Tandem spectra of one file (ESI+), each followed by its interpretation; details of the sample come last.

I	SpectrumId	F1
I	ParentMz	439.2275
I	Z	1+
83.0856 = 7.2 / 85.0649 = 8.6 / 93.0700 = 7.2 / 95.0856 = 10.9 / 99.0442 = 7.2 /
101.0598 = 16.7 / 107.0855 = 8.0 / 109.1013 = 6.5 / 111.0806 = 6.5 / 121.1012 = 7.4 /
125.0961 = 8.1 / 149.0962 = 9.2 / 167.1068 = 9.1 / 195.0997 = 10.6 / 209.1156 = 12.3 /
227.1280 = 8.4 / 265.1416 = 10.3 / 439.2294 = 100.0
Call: Ion C21H36NaO8+, likely [M+Na]+ of C21H36O8; structure open. A better scan would help confirm this. Eluted at 3.2 min.
Peak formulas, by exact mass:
- 83.0856 = C6H11+
- 85.0649 = C5H9O+
- 93.0700 = C7H9+
- 95.0856 = C7H11+
- 99.0442 = C5H7O2+
- 101.0598 = C5H9O2+
- 107.0855 = C8H11+
- 109.1013 = C8H13+
- 111.0806 = C7H11O+
- 121.1012 = C9H13+
- 125.0961 = C8H13O+
- 149.0962 = C10H13O+
- 167.1068 = C10H15O2+
- 195.0997 = C9H16NaO3+
- 209.1156 = C10H18NaO3+
- 227.1280 = C12H19O4+
- 265.1416 = C13H22NaO4+
- 439.2294 = C21H36NaO8+ (precursor)

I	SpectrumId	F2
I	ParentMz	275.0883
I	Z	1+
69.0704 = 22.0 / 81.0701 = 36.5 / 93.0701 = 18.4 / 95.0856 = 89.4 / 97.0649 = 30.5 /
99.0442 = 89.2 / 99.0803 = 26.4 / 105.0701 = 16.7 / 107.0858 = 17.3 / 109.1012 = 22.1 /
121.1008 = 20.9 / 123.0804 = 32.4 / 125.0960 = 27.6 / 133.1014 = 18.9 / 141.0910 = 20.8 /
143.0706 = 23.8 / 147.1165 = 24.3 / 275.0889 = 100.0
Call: Ion C13H16NaO5+, likely [M+Na]+ of C13H16O5; structure open. Eluted at 3.1 min.
Peak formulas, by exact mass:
- 69.0704 = C5H9+
- 81.0701 = C6H9+
- 93.0701 = C7H9+
- 95.0856 = C7H11+
- 97.0649 = C6H9O+
- 99.0442 = C5H7O2+
- 99.0803 = C6H11O+
- 105.0701 = C8H9+
- 107.0858 = C8H11+
- 109.1012 = C8H13+
- 121.1008 = C9H13+
- 123.0804 = C8H11O+
- 125.0960 = C8H13O+
- 133.1014 = C10H13+
- 141.0910 = C8H13O2+
- 143.0706 = C7H11O3+
- 147.1165 = C11H15+
- 275.0889 = C13H16NaO5+ (precursor)

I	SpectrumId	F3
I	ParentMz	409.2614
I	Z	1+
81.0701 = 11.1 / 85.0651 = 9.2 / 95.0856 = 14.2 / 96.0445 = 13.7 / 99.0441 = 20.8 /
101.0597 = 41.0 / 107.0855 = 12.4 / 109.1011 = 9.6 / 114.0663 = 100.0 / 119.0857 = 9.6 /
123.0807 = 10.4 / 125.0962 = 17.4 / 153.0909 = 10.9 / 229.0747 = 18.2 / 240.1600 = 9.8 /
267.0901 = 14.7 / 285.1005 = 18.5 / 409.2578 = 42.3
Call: Fragments with one fitting formula: 119.0857 C9H11+, 109.1011 C8H13+, 107.0855 C8H11+, 95.0856 C7H11+, 81.0701 C6H9+. Eluted at 3.2 min.

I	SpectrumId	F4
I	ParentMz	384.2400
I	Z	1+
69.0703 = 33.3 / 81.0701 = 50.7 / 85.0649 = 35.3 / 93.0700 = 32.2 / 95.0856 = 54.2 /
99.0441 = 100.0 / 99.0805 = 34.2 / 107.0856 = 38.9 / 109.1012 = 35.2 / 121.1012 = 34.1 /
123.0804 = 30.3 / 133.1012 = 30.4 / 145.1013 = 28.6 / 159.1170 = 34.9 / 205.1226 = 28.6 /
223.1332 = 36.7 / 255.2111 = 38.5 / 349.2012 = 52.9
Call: Ion C20H34NO6+, likely [M+NH4]+ of C20H30O6; structure open. A better scan would help confirm this. Eluted at 3.1 min.
Peak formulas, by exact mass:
- 69.0703 = C5H9+
- 81.0701 = C6H9+
- 85.0649 = C5H9O+
- 93.0700 = C7H9+
- 95.0856 = C7H11+
- 99.0441 = C5H7O2+
- 99.0805 = C6H11O+
- 107.0856 = C8H11+
- 109.1012 = C8H13+
- 121.1012 = C9H13+
- 123.0804 = C8H11O+
- 133.1012 = C10H13+
- 145.1013 = C11H13+
- 159.1170 = C12H15+
- 205.1226 = C13H17O2+
- 223.1332 = C13H19O3+
- 255.2111 = C19H27+
- 349.2012 = C20H29O5+ (loss of H2O + NH3)

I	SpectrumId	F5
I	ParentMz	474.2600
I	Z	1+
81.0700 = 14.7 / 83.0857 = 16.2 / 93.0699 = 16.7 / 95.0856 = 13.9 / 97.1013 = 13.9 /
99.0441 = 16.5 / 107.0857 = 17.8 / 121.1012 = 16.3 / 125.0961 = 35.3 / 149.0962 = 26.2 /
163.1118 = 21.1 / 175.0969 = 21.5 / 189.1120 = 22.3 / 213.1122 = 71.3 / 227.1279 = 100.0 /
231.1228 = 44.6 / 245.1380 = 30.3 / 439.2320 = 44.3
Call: Fragments with one fitting formula: 121.1012 C9H13+, 107.0857 C8H11+, 97.1013 C7H13+, 95.0856 C7H11+, 93.0699 C7H9+, 83.0857 C6H11+, 81.0700 C6H9+. Formula candidates: C23H41NO7P+ (score 0.41, explains 93%). Eluted at 3.2 min.

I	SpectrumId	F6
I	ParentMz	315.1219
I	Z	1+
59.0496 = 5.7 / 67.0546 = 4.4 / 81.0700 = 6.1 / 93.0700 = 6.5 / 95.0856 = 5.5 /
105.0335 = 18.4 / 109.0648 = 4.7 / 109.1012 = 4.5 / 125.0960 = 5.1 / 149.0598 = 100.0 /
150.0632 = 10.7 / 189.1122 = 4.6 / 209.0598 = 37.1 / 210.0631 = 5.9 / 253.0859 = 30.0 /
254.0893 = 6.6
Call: Tentatively Diethylene glycol dibenzoate, O=C(OCCOCCOC(=O)c1ccccc1)c1ccccc1 or a related isomer (C18H18O5, [M+H]+). Eluted at 3.1 min.
Peak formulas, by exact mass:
- 59.0496 = C3H7O+
- 67.0546 = C5H7+
- 81.0700 = C6H9+
- 93.0700 = C7H9+
- 95.0856 = C7H11+
- 105.0335 = C7H5O+
- 109.0648 = C7H9O+
- 109.1012 = C8H13+
- 125.0960 = C8H13O+
- 149.0598 = C9H9O2+
- 209.0598 = C14H9O2+
- 253.0859 = C16H13O3+ (loss of C2H6O2)

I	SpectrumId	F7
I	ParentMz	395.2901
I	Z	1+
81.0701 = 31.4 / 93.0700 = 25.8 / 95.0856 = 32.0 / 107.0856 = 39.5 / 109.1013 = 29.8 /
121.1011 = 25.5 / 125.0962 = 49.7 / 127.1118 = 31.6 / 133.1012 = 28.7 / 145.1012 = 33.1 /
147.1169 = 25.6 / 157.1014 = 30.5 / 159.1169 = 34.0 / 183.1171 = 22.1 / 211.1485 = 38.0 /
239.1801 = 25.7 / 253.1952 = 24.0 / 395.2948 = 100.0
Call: Fragments with one fitting formula: 159.1169 C12H15+, 157.1014 C12H13+, 147.1169 C11H15+, 145.1012 C11H13+, 133.1012 C10H13+, 121.1011 C9H13+, 109.1013 C8H13+, 107.0856 C8H11+, 95.0856 C7H11+, 93.0700 C7H9+, 81.0701 C6H9+. Eluted at 3.2 min.

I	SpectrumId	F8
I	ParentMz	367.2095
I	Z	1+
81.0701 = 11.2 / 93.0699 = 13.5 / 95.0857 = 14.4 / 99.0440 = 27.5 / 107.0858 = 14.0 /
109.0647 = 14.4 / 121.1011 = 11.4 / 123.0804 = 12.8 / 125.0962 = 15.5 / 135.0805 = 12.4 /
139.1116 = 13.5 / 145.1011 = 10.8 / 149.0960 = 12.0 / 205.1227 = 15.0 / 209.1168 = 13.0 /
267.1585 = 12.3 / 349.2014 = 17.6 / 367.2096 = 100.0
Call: Ion C20H31O6+, likely [M+H]+ of C20H30O6; structure open. A better scan would help confirm this. Eluted at 3.1 min.
Peak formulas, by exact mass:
- 81.0701 = C6H9+
- 93.0699 = C7H9+
- 95.0857 = C7H11+
- 99.0440 = C5H7O2+
- 107.0858 = C8H11+
- 109.0647 = C7H9O+
- 121.1011 = C9H13+
- 123.0804 = C8H11O+
- 125.0962 = C8H13O+
- 135.0805 = C9H11O+
- 139.1116 = C9H15O+
- 145.1011 = C11H13+
- 149.0960 = C10H13O+
- 205.1227 = C13H17O2+
- 209.1168 = C12H17O3+
- 267.1585 = C15H23O4+
- 349.2014 = C20H29O5+ (loss of H2O)
- 367.2096 = C20H31O6+ (precursor)

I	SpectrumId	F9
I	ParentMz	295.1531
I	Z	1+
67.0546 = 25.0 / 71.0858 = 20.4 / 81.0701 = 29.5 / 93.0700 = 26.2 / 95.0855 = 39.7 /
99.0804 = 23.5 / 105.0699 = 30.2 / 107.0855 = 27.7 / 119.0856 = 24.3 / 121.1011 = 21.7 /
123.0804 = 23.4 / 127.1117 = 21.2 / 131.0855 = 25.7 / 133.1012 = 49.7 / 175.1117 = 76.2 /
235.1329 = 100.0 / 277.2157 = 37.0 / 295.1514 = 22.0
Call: Ion C16H23O5+, likely [M+H]+ of C16H22O5; structure open. Eluted at 3.1 min.
Peak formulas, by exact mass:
- 67.0546 = C5H7+
- 71.0858 = C5H11+
- 81.0701 = C6H9+
- 93.0700 = C7H9+
- 95.0855 = C7H11+
- 99.0804 = C6H11O+
- 105.0699 = C8H9+
- 107.0855 = C8H11+
- 119.0856 = C9H11+
- 121.1011 = C9H13+
- 123.0804 = C8H11O+
- 127.1117 = C8H15O+
- 131.0855 = C10H11+
- 133.1012 = C10H13+
- 175.1117 = C12H15O+
- 235.1329 = C14H19O3+ (loss of C2H4O2)
- 295.1514 = C16H23O5+ (precursor)

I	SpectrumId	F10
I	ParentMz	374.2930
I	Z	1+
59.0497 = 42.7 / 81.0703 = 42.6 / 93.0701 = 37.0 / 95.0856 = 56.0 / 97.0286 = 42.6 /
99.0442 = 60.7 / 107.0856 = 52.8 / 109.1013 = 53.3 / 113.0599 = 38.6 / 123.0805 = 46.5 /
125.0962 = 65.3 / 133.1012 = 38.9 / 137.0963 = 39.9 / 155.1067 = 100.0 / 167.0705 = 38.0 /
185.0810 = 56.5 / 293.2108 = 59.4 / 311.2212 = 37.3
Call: Tentative composition C20H40NO5+. Eluted at 3.1 min.
Peak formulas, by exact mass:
- 59.0497 = C3H7O+
- 81.0703 = C6H9+
- 93.0701 = C7H9+
- 95.0856 = C7H11+
- 97.0286 = C5H5O2+
- 99.0442 = C5H7O2+
- 107.0856 = C8H11+
- 109.1013 = C8H13+
- 113.0599 = C6H9O2+
- 123.0805 = C8H11O+
- 125.0962 = C8H13O+
- 133.1012 = C10H13+
- 137.0963 = C9H13O+
- 155.1067 = C9H15O2+
- 167.0705 = C9H11O3+
- 185.0810 = C9H13O4+
- 293.2108 = C18H29O3+ (loss of C2H11NO2)
- 311.2212 = C18H31O4+ (loss of C2H9NO)

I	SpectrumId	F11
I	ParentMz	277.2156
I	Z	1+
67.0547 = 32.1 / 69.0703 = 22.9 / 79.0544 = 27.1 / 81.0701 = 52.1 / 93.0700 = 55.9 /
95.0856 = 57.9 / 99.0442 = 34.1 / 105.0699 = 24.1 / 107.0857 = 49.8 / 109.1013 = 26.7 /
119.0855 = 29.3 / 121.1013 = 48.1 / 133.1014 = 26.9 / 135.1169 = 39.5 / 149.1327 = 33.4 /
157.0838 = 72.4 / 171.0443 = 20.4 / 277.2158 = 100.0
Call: Composition C18H29O2+; not identified further. Likely class: Fatty Acyls. Eluted at 3.1 min.
Peak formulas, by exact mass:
- 67.0547 = C5H7+
- 69.0703 = C5H9+
- 79.0544 = C6H7+
- 81.0701 = C6H9+
- 93.0700 = C7H9+
- 95.0856 = C7H11+
- 99.0442 = C5H7O2+
- 105.0699 = C8H9+
- 107.0857 = C8H11+
- 109.1013 = C8H13+
- 119.0855 = C9H11+
- 121.1013 = C9H13+
- 133.1014 = C10H13+
- 135.1169 = C10H15+
- 149.1327 = C11H17+
- 277.2158 = C18H29O2+ (precursor)

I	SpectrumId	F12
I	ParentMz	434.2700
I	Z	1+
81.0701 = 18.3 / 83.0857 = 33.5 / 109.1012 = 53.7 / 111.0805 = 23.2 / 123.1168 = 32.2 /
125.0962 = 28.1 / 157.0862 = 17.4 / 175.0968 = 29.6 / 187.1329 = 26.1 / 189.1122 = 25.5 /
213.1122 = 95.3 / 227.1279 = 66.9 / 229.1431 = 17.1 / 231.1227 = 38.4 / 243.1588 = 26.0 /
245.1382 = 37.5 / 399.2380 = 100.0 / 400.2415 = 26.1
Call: Fragments with one fitting formula: 123.1168 C9H15+, 109.1012 C8H13+, 83.0857 C6H11+, 81.0701 C6H9+. Eluted at 3.2 min.

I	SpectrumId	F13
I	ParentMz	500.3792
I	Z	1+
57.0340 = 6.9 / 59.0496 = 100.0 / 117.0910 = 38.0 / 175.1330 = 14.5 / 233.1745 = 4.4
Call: Likely PPG (8), CC(O)COC(C)COC(C)COC(C)COC(C)COC(C)COC(C)COC(C)CO (C24H50O9, [M+NH4]+). Likely class: Organooxygen compounds. Eluted at 3.1 min.
Peak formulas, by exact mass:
- 57.0340 = C3H5O+
- 59.0496 = C3H7O+
- 117.0910 = C6H13O2+
- 175.1330 = C9H19O3+
- 233.1745 = C12H25O4+
Ranked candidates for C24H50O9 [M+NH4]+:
- PPG (8), CC(O)COC(C)COC(C)COC(C)COC(C)COC(C)COC(C)COC(C)CO, p=0.72
- CC(O)COC(C)COC(C)COC(C)COCC(C)OCC(C)OCC(C)OCC(C)O, p=0.06
- other, p=0.22

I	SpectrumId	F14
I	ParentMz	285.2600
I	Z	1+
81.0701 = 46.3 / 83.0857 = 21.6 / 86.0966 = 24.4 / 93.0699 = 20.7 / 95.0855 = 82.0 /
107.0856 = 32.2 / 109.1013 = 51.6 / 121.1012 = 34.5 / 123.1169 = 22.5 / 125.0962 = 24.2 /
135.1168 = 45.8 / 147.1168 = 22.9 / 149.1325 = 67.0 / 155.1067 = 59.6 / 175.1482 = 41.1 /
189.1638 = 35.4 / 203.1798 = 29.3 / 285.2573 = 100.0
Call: Fragments with one fitting formula: 83.0857 C6H11+, 81.0701 C6H9+. Eluted at 3.2 min.

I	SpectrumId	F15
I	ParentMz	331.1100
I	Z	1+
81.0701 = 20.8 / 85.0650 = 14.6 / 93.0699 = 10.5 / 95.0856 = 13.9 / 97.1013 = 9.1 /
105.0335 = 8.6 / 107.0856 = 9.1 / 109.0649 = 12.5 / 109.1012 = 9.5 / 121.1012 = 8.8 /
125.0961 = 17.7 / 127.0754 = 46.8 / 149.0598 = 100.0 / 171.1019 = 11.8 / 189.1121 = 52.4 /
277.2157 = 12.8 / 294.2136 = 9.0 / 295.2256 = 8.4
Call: Formula candidates: C16H21ClFO4+ (score 0.66, explains 88%); C18H20O4P+ (score 0.32, explains 88%). If right, neutral C16H20ClFO4, [M+H]+. If C16H21ClFO4+: fragments: 189.1121 C9H17O4+, 171.1019 C9H15O3+, 127.0754 C7H11O2+, 125.0961 C8H13O+, 121.1012 C9H13+, 109.1012 C8H13+, 105.0335 C7H5O+, 97.1013 C7H13+, 95.0856 C7H11+, 85.0650 C5H9O+, 81.0701 C6H9+. Eluted at 3.1 min.

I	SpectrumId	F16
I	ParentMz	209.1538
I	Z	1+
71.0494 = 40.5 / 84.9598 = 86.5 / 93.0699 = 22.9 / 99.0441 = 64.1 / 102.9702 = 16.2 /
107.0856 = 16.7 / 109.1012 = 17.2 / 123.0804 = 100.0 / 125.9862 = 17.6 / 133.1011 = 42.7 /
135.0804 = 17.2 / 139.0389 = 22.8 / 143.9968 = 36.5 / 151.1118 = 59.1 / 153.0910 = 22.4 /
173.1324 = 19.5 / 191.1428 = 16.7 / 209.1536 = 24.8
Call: Ion C13H21O2+, likely [M+H]+ of C13H20O2; structure open. Eluted at 3.1 min.
Peak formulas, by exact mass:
- 71.0494 = C4H7O+
- 93.0699 = C7H9+
- 99.0441 = C5H7O2+
- 107.0856 = C8H11+
- 109.1012 = C8H13+
- 123.0804 = C8H11O+ (loss of C5H10O)
- 133.1011 = C10H13+ (loss of C3H8O2)
- 135.0804 = C9H11O+ (loss of C4H10O)
- 151.1118 = C10H15O+ (loss of C3H6O)
- 153.0910 = C9H13O2+ (loss of C4H8)
- 173.1324 = C13H17+ (loss of 2 H2O)
- 191.1428 = C13H19O+ (loss of H2O)
- 209.1536 = C13H21O2+ (precursor)
Ranked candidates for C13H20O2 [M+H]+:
- CC(=O)C=CC12OC1(C)CCCC2(C)C, p=0.07
- CC(=O)C=CC1C(C)=CC(O)CC1(C)C, p=0.06
- other, p=0.87

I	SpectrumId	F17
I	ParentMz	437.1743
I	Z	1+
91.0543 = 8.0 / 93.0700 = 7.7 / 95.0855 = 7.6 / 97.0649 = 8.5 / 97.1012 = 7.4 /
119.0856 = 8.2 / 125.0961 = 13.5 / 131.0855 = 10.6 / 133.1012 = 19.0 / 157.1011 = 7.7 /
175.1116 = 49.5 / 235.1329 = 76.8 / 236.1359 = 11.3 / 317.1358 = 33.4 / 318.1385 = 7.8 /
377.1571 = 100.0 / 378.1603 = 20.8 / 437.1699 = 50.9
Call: Fragments with one fitting formula: 157.1011 C12H13+, 133.1012 C10H13+, 131.0855 C10H11+, 119.0856 C9H11+, 97.1012 C7H13+, 95.0855 C7H11+, 93.0700 C7H9+, 91.0543 C7H7+. Eluted at 3.1 min.

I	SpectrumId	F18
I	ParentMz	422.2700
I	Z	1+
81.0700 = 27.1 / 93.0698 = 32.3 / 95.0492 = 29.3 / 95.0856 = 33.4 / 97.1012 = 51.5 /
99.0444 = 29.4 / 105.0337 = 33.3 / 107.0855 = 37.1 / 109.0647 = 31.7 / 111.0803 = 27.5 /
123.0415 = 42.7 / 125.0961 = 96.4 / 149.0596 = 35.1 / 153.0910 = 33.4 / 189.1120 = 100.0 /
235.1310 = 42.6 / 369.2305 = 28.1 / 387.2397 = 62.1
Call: Fragments with one fitting formula: 107.0855 C8H11+, 97.1012 C7H13+, 95.0856 C7H11+, 93.0698 C7H9+, 81.0700 C6H9+. Eluted at 3.2 min.

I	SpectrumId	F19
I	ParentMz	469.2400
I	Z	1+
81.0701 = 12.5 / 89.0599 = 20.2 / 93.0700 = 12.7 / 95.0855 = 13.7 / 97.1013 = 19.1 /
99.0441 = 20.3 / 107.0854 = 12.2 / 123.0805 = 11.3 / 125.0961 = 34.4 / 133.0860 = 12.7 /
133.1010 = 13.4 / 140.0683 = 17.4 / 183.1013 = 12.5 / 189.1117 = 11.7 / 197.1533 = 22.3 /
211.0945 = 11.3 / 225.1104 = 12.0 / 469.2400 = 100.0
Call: Ion C22H38NaO9+, likely [M+Na]+ of C22H38O9; structure open. A better scan would help confirm this. Eluted at 3.2 min.
Peak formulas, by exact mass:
- 81.0701 = C6H9+
- 89.0599 = C4H9O2+
- 93.0700 = C7H9+
- 95.0855 = C7H11+
- 97.1013 = C7H13+
- 99.0441 = C5H7O2+
- 107.0854 = C8H11+
- 123.0805 = C8H11O+
- 125.0961 = C8H13O+
- 133.0860 = C6H13O3+
- 133.1010 = C10H13+
- 183.1013 = C10H15O3+
- 189.1117 = C9H17O4+
- 197.1533 = C12H21O2+
- 211.0945 = C9H16NaO4+
- 225.1104 = C10H18NaO4+
- 469.2400 = C22H38NaO9+ (precursor)

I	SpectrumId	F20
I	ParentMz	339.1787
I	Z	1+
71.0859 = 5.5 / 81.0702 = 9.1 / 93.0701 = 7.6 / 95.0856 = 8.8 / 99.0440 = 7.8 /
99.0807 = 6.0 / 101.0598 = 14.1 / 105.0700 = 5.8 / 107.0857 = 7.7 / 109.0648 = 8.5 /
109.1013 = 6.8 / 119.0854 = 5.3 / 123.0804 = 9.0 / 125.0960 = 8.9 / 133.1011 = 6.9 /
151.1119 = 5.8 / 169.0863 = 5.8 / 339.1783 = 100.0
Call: Ion C16H28NaO6+, likely [M+Na]+ of C16H28O6; structure open. This ion alone may not settle the call. Eluted at 3.2 min.
Peak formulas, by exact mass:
- 71.0859 = C5H11+
- 81.0702 = C6H9+
- 93.0701 = C7H9+
- 95.0856 = C7H11+
- 99.0440 = C5H7O2+
- 99.0807 = C6H11O+
- 101.0598 = C5H9O2+
- 105.0700 = C8H9+
- 107.0857 = C8H11+
- 109.0648 = C7H9O+
- 109.1013 = C8H13+
- 119.0854 = C9H11+
- 123.0804 = C8H11O+
- 125.0960 = C8H13O+
- 133.1011 = C10H13+
- 151.1119 = C10H15O+
- 169.0863 = C9H13O3+
- 339.1783 = C16H28NaO6+ (precursor)

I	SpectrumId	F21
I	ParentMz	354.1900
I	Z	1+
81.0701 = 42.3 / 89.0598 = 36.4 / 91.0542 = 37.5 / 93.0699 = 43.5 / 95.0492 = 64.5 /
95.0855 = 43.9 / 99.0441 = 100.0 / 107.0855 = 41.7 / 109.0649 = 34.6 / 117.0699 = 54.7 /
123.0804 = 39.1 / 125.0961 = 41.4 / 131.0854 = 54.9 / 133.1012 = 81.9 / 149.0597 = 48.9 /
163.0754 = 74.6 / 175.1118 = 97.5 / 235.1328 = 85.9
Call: Tentative composition C16H29NNaO6+. This ion alone may not settle the call. Eluted at 3.1 min.
Peak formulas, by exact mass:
- 81.0701 = C6H9+
- 89.0598 = C4H9O2+
- 91.0542 = C7H7+
- 93.0699 = C7H9+
- 95.0492 = C6H7O+
- 95.0855 = C7H11+
- 99.0441 = C5H7O2+
- 107.0855 = C8H11+
- 109.0649 = C7H9O+
- 117.0699 = C9H9+
- 123.0804 = C8H11O+
- 125.0961 = C8H13O+
- 131.0854 = C10H11+
- 133.1012 = C10H13+
- 149.0597 = C9H9O2+
- 163.0754 = C10H11O2+
- 175.1118 = C12H15O+
- 235.1328 = C14H19O3+

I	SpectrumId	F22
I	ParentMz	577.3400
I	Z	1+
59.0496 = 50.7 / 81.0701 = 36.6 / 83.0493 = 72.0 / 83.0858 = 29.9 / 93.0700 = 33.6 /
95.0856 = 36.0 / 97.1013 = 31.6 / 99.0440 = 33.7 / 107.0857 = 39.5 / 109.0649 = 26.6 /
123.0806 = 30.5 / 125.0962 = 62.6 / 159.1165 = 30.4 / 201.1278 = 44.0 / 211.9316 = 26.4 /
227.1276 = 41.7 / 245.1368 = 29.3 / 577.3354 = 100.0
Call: Tentative composition C32H49O9+. A better scan would help confirm this. Eluted at 3.1 min.
Peak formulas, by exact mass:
- 59.0496 = C3H7O+
- 81.0701 = C6H9+
- 83.0493 = C5H7O+
- 83.0858 = C6H11+
- 93.0700 = C7H9+
- 95.0856 = C7H11+
- 97.1013 = C7H13+
- 99.0440 = C5H7O2+
- 107.0857 = C8H11+
- 109.0649 = C7H9O+
- 123.0806 = C8H11O+
- 125.0962 = C8H13O+
- 159.1165 = C12H15+
- 201.1278 = C14H17O+
- 227.1276 = C12H19O4+
- 245.1368 = C12H21O5+
- 577.3354 = C32H49O9+ (precursor)

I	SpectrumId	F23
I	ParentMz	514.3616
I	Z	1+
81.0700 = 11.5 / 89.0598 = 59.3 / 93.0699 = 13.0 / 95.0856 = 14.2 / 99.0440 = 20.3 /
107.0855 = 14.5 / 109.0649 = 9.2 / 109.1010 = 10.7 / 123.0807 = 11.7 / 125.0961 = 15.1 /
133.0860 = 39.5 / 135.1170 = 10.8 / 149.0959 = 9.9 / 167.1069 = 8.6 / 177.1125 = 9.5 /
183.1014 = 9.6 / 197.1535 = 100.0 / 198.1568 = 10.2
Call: Ion C24H52NO10+, likely [M+NH4]+ of C24H48O10; structure open. Eluted at 3.2 min.
Peak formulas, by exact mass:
- 81.0700 = C6H9+
- 89.0598 = C4H9O2+
- 93.0699 = C7H9+
- 95.0856 = C7H11+
- 99.0440 = C5H7O2+
- 107.0855 = C8H11+
- 109.0649 = C7H9O+
- 109.1010 = C8H13+
- 123.0807 = C8H11O+
- 125.0961 = C8H13O+
- 133.0860 = C6H13O3+
- 135.1170 = C10H15+
- 149.0959 = C10H13O+
- 167.1069 = C10H15O2+
- 177.1125 = C8H17O4+
- 183.1014 = C10H15O3+
- 197.1535 = C12H21O2+

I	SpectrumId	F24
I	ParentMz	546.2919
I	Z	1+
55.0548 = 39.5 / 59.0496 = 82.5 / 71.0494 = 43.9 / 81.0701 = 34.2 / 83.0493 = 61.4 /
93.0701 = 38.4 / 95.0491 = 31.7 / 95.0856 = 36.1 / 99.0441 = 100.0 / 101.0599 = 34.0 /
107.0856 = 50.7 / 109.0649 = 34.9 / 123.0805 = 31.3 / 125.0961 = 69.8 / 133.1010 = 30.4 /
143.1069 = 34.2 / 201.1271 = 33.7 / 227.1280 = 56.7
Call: Fragments with one fitting formula: 133.1010 C10H13+, 107.0856 C8H11+, 95.0856 C7H11+, 93.0701 C7H9+, 81.0701 C6H9+, 59.0496 C3H7O+, 55.0548 C4H7+. Formula candidates: C26H44NO11+ (score 0.30, explains 100%). Eluted at 3.2 min.

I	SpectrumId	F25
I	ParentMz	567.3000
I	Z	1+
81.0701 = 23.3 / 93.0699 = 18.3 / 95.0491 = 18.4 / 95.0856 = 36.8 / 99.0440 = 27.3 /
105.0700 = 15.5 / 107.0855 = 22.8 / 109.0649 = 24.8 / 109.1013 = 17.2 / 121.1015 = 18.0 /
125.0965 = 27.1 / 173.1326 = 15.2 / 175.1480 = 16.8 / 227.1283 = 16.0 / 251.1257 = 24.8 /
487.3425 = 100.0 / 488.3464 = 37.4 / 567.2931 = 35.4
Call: Neutral losses: SO3 to 487.3425. Fragments with one fitting formula: 173.1326 C13H17+, 121.1015 C9H13+, 109.1013 C8H13+, 107.0855 C8H11+, 105.0700 C8H9+, 95.0856 C7H11+, 93.0699 C7H9+, 81.0701 C6H9+. Formula candidates: C30H49O6P2+ (score 0.19, explains 95%). Eluted at 3.2 min.

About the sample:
Source: Homo sapiens
Mass spectrometer: Q Exactive
Material: feces
Time: day 1
Extract: ethanol-water (9:1)
Method: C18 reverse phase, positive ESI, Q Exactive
Keywords: SEED, untargeted metabolomics, fecal
